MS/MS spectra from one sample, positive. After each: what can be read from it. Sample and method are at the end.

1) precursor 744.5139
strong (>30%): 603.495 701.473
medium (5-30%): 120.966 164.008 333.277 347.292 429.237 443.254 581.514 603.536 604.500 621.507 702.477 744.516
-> Tentatively the lipid PE 33:0;O (C38H76NO9P, [M+Na]+). Estimated probability 0.78. Retention time: 10.8 min.
Peak formulas, by exact mass: 164.008 = C2H8NNaO4P+; 333.277 = C20H38NaO2+; 347.292 = C21H40NaO2+; 429.237 = C20H39NaO6P+; 443.254 = C21H41NaO6P+; 603.495 = C36H68NaO5+ (C2H8NO4P lost); 621.507 = C36H70NaO6+ (C2H6NO3P lost); 701.473 = C36H71NaO9P+ (C2H5N lost); 744.516 = precursor

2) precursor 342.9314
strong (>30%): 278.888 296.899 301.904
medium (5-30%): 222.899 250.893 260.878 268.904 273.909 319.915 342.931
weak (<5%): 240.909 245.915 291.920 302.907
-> Reads as inorganic or metal-containing ion. Estimated probability 0.80. Retention time: 11.0 min.

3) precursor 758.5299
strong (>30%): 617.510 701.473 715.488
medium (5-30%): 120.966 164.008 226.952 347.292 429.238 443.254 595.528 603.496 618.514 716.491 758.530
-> Best ion formula, uncertain: C39H78NNaO9P+. Another ion of the same compound would help confirm this. Estimated probability 0.76. Retention time: 10.8 min.
Peak formulas, by exact mass: 164.008 = C2H8NNaO4P+; 347.292 = C21H40NaO2+; 429.238 = C20H39NaO6P+; 443.254 = C21H41NaO6P+; 617.510 = C37H70NaO5+ (C2H8NO4P lost); 701.473 = C36H71NaO9P+ (C3H7N lost); 715.488 = C37H73NaO9P+ (C2H5N lost); 758.530 = precursor

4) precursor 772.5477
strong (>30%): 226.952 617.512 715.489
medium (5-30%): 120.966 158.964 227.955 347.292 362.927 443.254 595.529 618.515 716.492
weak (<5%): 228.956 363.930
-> Best ion formula, uncertain: C40H80NNaO9P+. Estimated probability 0.53. Retention time: 10.8 min.
Peak formulas, by exact mass: 347.292 = C21H40NaO2+; 443.254 = C21H41NaO6P+; 715.489 = C37H73NaO9P+ (C3H7N lost)

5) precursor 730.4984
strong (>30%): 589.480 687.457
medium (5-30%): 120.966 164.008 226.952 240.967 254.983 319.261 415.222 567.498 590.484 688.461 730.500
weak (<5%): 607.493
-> Likely the lipid PE 32:0;O (C37H74NO9P, [M+Na]+). Estimated probability 0.88. Retention time: 10.8 min.
Peak formulas, by exact mass: 164.008 = C2H8NNaO4P+; 319.261 = C19H36NaO2+; 415.222 = C19H37NaO6P+; 589.480 = C35H66NaO5+ (C2H8NO4P lost); 607.493 = C35H68NaO6+ (C2H6NO3P lost); 687.457 = C35H69NaO9P+ (C2H5N lost); 730.500 = precursor

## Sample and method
Sample origin: Streptomyces sp.
Acquired on: Q Exactive
This injection: method: C18 reversed phase, positive mode DDA, Q Exactive; time: 14 days; extract: methanol; material: culture extract; medium: ISP-2 agar
Data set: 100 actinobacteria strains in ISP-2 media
